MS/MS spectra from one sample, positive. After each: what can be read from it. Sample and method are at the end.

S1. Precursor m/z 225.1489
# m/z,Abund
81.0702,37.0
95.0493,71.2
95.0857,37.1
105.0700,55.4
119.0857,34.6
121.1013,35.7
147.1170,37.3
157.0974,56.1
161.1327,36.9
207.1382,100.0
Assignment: Neutral losses: H2O to 207.1382, CH2O2 + H2O to 161.1327. By mass alone: 161.1327 C12H17+, 157.0974 C7H13N2O2+, 147.1170 C11H15+, 119.0857 C9H11+, 105.0700 C8H9+, 95.0857 C7H11+, 95.0493 C6H7O+, 81.0702 C6H9+. Formula: undetermined. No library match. Retention time: 396 s.

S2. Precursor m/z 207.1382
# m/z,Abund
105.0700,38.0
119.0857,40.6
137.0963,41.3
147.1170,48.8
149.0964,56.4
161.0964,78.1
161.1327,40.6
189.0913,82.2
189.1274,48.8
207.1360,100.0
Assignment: Ion formula C13H19O2+; adduct and structure open. Retention time: 395 s.
Assigned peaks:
- 207.1360 = C13H19O2+ (precursor)
- 189.1274 = C13H17O+ loss of H2O
- 161.1327 = C12H17+ loss of CH2O2
- 161.0964 = C11H13O+ loss of C2H6O
- 149.0964 = C10H13O+ loss of C3H6O
- 147.1170 = C11H15+ loss of C2H4O2
- 137.0963 = C9H13O+ loss of C4H6O
- 119.0857 = C9H11+ loss of C4H8O2
- 105.0700 = C8H9+

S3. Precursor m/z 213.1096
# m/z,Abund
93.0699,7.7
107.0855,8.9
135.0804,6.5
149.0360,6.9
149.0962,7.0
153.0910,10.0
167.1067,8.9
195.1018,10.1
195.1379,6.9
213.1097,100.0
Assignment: Likely formula C9H18O4 ([M+Na]+, ion C9H18NaO4+). This ion alone may not settle the call. Retention time: 331 s.
Assigned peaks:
- 213.1097 = C9H18NaO4+ (precursor)
- 153.0910 = C9H13O2+ loss of H5NaO2
- 135.0804 = C9H11O+ loss of H7NaO3
- 107.0855 = C8H11+
- 93.0699 = C7H9+

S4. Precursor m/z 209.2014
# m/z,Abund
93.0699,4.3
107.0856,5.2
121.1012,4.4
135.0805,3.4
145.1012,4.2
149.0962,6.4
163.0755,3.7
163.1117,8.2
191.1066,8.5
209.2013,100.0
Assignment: By mass alone: 107.0856 C8H11+, 93.0699 C7H9+. Formula: undetermined. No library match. Retention time: 364 s.

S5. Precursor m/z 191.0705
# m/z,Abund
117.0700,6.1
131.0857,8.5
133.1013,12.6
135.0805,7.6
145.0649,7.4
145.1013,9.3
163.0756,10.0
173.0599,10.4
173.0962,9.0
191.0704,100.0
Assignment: Ion formula probably C11H11O3+. Retention time: 386 s.
Assigned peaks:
- 191.0704 = C11H11O3+ (precursor)
- 173.0599 = C11H9O2+ loss of H2O
- 163.0756 = C10H11O2+ loss of CO
- 145.0649 = C10H9O+ loss of CH2O2
- 135.0805 = C9H11O+ loss of C2O2
- 117.0700 = C9H9+ loss of C2H2O3

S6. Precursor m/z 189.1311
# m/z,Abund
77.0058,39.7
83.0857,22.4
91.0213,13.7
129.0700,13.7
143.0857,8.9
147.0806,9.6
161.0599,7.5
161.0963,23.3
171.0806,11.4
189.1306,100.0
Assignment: [M+H]+ of C10H20OS; a weak lead is 1-hydroxysulfanyldec-1-ene, CCCCCCCCC=CSO or something close to it. Retention time: 404 s.
Ranked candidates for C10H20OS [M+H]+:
- 0.53 1-hydroxysulfanyldec-1-ene, CCCCCCCCC=CSO
- 0.47 other
Assigned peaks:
- 189.1306 = C10H21OS+ (precursor)
- 91.0213 = C3H7OS+ loss of C7H14
- 83.0857 = C6H11+
- 77.0058 = C2H5OS+

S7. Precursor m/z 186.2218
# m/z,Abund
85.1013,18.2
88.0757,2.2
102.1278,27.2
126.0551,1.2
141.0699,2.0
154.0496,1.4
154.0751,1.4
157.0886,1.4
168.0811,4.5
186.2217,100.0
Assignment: Ion formula C12H28N+; adduct and structure open. A better scan would help confirm this. Retention time: 367 s.
Assigned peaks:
- 186.2217 = C12H28N+ (precursor)
- 102.1278 = C6H16N+ loss of C6H12
- 85.1013 = C6H13+

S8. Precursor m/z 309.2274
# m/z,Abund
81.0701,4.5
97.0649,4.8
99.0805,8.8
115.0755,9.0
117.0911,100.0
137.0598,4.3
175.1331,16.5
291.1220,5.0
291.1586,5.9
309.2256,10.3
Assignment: Likely formula C15H32O6 ([M+H]+, ion C15H33O6+). A better scan would help confirm this. Retention time: 332 s.
Ranked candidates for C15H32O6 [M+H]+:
- 0.07 1-[2,2-bis(2-hydroxypropoxymethyl)butoxy]propan-2-ol, CCC(COCC(C)O)(COCC(C)O)COCC(C)O
- 0.06 3-[2,2-bis(3-hydroxypropoxymethyl)butoxy]propan-1-ol, CCC(COCCCO)(COCCCO)COCCCO
- 0.87 other
Assigned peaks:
- 309.2256 = C15H33O6+ (precursor)
- 175.1331 = C9H19O3+
- 137.0598 = C8H9O2+
- 117.0911 = C6H13O2+
- 115.0755 = C6H11O2+
- 99.0805 = C6H11O+
- 97.0649 = C6H9O+
- 81.0701 = C6H9+

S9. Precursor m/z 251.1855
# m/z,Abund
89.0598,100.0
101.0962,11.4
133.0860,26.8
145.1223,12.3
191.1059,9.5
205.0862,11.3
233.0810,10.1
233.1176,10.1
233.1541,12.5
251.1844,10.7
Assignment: [M+H]+ of C12H26O5; a weak lead is Tetraethyleneglycol monobutyl ether, CCCCOCCOCCOCCOCCO or something close to it. Likely class: Organooxygen compounds. Retention time: 341 s.
Ranked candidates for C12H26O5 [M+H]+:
- 0.40 Tetraethyleneglycol monobutyl ether, CCCCOCCOCCOCCOCCO
- 0.60 other
Assigned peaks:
- 251.1844 = C12H27O5+ (precursor)
- 145.1223 = C8H17O2+
- 133.0860 = C6H13O3+
- 101.0962 = C6H13O+
- 89.0598 = C4H9O2+

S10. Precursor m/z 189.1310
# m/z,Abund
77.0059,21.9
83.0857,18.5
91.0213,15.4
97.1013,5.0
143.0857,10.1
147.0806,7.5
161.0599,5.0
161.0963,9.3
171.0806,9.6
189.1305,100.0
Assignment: [M+H]+ of C10H20OS; a weak lead is 1-hydroxysulfanyldec-1-ene, CCCCCCCCC=CSO or something close to it. Retention time: 411 s.

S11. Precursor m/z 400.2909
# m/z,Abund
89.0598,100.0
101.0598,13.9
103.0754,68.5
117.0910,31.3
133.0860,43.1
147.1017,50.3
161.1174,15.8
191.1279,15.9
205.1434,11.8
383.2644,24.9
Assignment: Likely formula C18H38O8 ([M+NH4]+, ion C18H42NO8+). Likely class: Organooxygen compounds. Retention time: 315 s.
Assigned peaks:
- 383.2644 = C18H39O8+ loss of NH3
- 205.1434 = C10H21O4+
- 191.1279 = C9H19O4+
- 161.1174 = C8H17O3+
- 147.1017 = C7H15O3+
- 133.0860 = C6H13O3+
- 117.0910 = C6H13O2+
- 103.0754 = C5H11O2+
- 101.0598 = C5H9O2+
- 89.0598 = C4H9O2+

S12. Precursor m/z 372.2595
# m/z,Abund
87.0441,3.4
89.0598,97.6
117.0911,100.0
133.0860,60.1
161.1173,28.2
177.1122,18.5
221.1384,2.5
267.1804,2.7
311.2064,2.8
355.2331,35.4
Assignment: [M+NH4]+ of C16H34O8, probably CCOCCOCCOCCOCCOCCOCCOCCO. Likely class: Organooxygen compounds. Retention time: 270 s.
Ranked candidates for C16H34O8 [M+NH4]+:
- 0.71 CCOCCOCCOCCOCCOCCOCCOCCO
- 0.29 other
Assigned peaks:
- 355.2331 = C16H35O8+ loss of NH3
- 177.1122 = C8H17O4+
- 161.1173 = C8H17O3+ (*CCOCCOCCOCC)
- 133.0860 = C6H13O3+
- 117.0911 = C6H13O2+ (*CCOCCOCC)
- 89.0598 = C4H9O2+

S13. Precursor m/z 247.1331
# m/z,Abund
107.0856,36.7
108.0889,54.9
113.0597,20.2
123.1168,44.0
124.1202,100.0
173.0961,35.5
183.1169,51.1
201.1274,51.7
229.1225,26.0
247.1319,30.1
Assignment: Ion formula C15H19O3+; adduct and structure open. Retention time: 355 s.
Assigned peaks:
- 247.1319 = C15H19O3+ (precursor)
- 229.1225 = C15H17O2+ loss of H2O
- 201.1274 = C14H17O+ loss of CH2O2
- 183.1169 = C14H15+ loss of CH2O2 + H2O
- 173.0961 = C12H13O+ loss of C3H6O2
- 123.1168 = C9H15+
- 113.0597 = C6H9O2+
- 107.0856 = C8H11+

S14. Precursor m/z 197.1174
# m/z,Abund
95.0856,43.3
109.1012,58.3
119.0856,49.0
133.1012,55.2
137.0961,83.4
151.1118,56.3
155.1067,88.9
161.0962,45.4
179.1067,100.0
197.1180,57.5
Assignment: Tentatively Loliolide, CC1(C)CC(O)CC2(C)OC(=O)C=C12 (C11H16O3, [M+H]+). Retention time: 322 s.
Ranked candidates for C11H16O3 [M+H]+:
- 0.53 Loliolide, CC1(C)CC(O)CC2(C)OC(=O)C=C12
- 0.03 2-acetyl-4,4,6-trimethylcyclohexane-1,3-dione, CC(=O)C1C(=O)C(C)CC(C)(C)C1=O
- 0.44 other
Assigned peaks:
- 197.1180 = C11H17O3+ (precursor)
- 179.1067 = C11H15O2+ loss of H2O
- 161.0962 = C11H13O+ loss of 2 H2O
- 155.1067 = C9H15O2+ loss of C2H2O
- 151.1118 = C10H15O+ loss of CH2O2
- 137.0961 = C9H13O+ loss of C2H4O2
- 133.1012 = C10H13+ loss of CH2O2 + H2O
- 119.0856 = C9H11+ loss of C2H6O3
- 109.1012 = C8H13+ loss of C3H4O3
- 95.0856 = C7H11+

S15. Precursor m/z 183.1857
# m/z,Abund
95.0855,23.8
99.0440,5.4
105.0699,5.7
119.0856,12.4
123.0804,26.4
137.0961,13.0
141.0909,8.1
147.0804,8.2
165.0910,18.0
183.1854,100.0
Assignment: Likely formula C11H22N2 ([M+H]+, ion C11H23N2+). Retention time: 261 s.

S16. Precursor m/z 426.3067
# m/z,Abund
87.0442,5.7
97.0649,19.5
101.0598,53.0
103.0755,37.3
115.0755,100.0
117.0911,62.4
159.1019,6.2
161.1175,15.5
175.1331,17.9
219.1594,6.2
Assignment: Likely formula C20H40O8 ([M+NH4]+, ion C20H44NO8+). Retention time: 386 s.
Assigned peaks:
- 219.1594 = C11H23O4+
- 175.1331 = C9H19O3+
- 161.1175 = C8H17O3+
- 159.1019 = C8H15O3+
- 117.0911 = C6H13O2+
- 115.0755 = C6H11O2+
- 103.0755 = C5H11O2+
- 101.0598 = C5H9O2+
- 97.0649 = C6H9O+
- 87.0442 = C4H7O2+

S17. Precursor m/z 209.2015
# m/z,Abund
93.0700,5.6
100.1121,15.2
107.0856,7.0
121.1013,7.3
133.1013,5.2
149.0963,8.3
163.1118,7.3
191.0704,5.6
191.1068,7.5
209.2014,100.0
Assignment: By mass alone: 107.0856 C8H11+, 100.1121 C6H14N+, 93.0700 C7H9+. Formula: undetermined. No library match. Retention time: 380 s.

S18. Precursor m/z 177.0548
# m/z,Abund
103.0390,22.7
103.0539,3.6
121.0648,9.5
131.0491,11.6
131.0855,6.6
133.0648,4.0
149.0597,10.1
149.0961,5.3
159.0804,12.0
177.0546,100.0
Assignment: Ion formula C10H9O3+; adduct and structure open. Retention time: 311 s.
Assigned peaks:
- 177.0546 = C10H9O3+ (precursor)
- 149.0597 = C9H9O2+ loss of CO
- 133.0648 = C9H9O+ loss of CO2
- 131.0491 = C9H7O+ loss of CH2O2
- 121.0648 = C8H9O+ loss of C2O2
- 103.0539 = C8H7+ loss of C2H2O3

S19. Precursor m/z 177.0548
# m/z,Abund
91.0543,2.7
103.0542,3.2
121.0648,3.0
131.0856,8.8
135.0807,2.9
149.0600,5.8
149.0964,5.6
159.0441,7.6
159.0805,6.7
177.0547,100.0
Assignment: Ion formula C10H9O3+; adduct and structure open. Retention time: 290 s.
Assigned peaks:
- 177.0547 = C10H9O3+ (precursor)
- 159.0441 = C10H7O2+ loss of H2O
- 149.0600 = C9H9O2+ loss of CO
- 121.0648 = C8H9O+ loss of C2O2
- 103.0542 = C8H7+ loss of C2H2O3
- 91.0543 = C7H7+ loss of C3H2O3

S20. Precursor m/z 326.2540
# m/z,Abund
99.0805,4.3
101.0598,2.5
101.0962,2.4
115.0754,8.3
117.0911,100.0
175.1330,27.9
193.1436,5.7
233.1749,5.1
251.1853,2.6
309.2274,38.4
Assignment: [M+NH4]+ of C15H32O6; a weak lead is PPG (5), CC(O)COC(C)COC(C)COC(C)COC(C)CO or something close to it. Likely class: Organooxygen compounds. Retention time: 328 s.
Ranked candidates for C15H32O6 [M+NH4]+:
- 0.33 PPG (5), CC(O)COC(C)COC(C)COC(C)COC(C)CO
- 0.22 OCCCOCCCOCCCOCCCOCCCO
- 0.06 CC(O)COCC(C)OCC(C)OCC(C)OCC(C)O (in silico)
- 0.04 CC(O)COC(C)COCC(C)OCC(C)OCC(C)O
- 0.03 CC(O)COCC(C)OC(C)COCC(C)OC(C)CO
- 0.32 other
Assigned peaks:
- 309.2274 = C15H33O6+ loss of NH3
- 233.1749 = C12H25O4+ loss of C3H11NO2
- 193.1436 = C9H21O4+
- 175.1330 = C9H19O3+
- 117.0911 = C6H13O2+
- 115.0754 = C6H11O2+
- 99.0805 = C6H11O+

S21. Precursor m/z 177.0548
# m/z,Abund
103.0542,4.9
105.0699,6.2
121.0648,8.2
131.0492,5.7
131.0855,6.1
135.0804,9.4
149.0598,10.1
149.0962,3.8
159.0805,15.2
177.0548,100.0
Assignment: Ion formula C10H9O3+; adduct and structure open. A better scan would help confirm this. Retention time: 354 s.
Assigned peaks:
- 177.0548 = C10H9O3+ (precursor)
- 149.0598 = C9H9O2+ loss of CO
- 131.0492 = C9H7O+ loss of CH2O2
- 121.0648 = C8H9O+ loss of C2O2
- 105.0699 = C8H9+ loss of C2O3
- 103.0542 = C8H7+ loss of C2H2O3

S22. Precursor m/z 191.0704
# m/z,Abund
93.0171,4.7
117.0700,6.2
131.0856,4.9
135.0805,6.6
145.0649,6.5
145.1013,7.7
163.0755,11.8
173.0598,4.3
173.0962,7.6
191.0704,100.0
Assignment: Ion formula probably C11H11O3+. Retention time: 397 s.
Assigned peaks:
- 191.0704 = C11H11O3+ (precursor)
- 173.0598 = C11H9O2+ loss of H2O
- 163.0755 = C10H11O2+ loss of CO
- 145.0649 = C10H9O+ loss of CH2O2
- 135.0805 = C9H11O+ loss of C2O2
- 117.0700 = C9H9+ loss of C2H2O3

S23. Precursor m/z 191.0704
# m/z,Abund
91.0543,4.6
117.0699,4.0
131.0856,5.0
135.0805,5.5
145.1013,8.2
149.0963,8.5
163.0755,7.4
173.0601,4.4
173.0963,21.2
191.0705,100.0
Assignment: Ion formula probably C11H11O3+. Retention time: 414 s.

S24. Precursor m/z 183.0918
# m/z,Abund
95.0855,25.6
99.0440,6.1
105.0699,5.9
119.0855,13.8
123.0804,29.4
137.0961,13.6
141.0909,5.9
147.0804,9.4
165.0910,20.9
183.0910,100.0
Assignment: By mass alone: 119.0855 C9H11+, 105.0699 C8H9+, 95.0855 C7H11+. Formula: undetermined. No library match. Retention time: 261 s.

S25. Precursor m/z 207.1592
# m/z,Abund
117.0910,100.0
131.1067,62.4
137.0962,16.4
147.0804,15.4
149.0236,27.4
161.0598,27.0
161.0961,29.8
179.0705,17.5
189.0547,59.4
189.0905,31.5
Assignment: Likely formula C10H22O4 ([M+H]+, ion C10H23O4+). Retention time: 265 s.

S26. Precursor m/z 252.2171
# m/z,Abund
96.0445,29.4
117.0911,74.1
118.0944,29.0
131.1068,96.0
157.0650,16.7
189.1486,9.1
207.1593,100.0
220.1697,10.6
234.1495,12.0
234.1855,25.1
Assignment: Likely formula C12H26O4 ([M+NH4]+, ion C12H30NO4+). Likely class: Organooxygen compounds. Retention time: 268 s.
Assigned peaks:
- 207.1593 = C10H23O4+ loss of C2H7N
- 189.1486 = C10H21O3+ loss of C2H9NO
- 131.1068 = C7H15O2+
- 117.0911 = C6H13O2+

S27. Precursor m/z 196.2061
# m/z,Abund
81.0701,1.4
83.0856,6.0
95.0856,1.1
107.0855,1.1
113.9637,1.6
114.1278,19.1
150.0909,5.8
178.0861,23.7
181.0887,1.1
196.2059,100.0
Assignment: Ion formula C13H26N+; adduct and structure open. Retention time: 290 s.

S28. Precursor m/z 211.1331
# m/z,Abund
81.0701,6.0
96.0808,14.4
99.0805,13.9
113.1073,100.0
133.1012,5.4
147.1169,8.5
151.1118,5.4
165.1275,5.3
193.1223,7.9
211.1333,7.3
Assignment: Ion formula C12H19O3+; adduct and structure open. Some main peaks are unassigned, so the spectrum may be mixed. Retention time: 416 s.

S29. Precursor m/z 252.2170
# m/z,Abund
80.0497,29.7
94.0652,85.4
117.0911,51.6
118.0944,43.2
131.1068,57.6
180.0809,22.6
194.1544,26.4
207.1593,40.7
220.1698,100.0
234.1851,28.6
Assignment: Ion formula probably C12H30NO4+. A better scan would help confirm this. Retention time: 279 s.

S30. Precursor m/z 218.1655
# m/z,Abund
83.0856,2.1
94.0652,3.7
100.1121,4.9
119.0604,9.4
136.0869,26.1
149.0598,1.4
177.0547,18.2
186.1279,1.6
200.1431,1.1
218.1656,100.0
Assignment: Ion formula probably C13H20N3+. Retention time: 321 s.
Assigned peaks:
- 218.1656 = C13H20N3+ (precursor)
- 136.0869 = C7H10N3+ loss of C6H10
- 119.0604 = C7H7N2+ loss of C6H13N
- 100.1121 = C6H14N+
- 94.0652 = C6H8N+
- 83.0856 = C6H11+

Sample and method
Source given for the study: environmental samples
Instrument: Q Exactive
This injection: material: aerosol filter extract
Dataset: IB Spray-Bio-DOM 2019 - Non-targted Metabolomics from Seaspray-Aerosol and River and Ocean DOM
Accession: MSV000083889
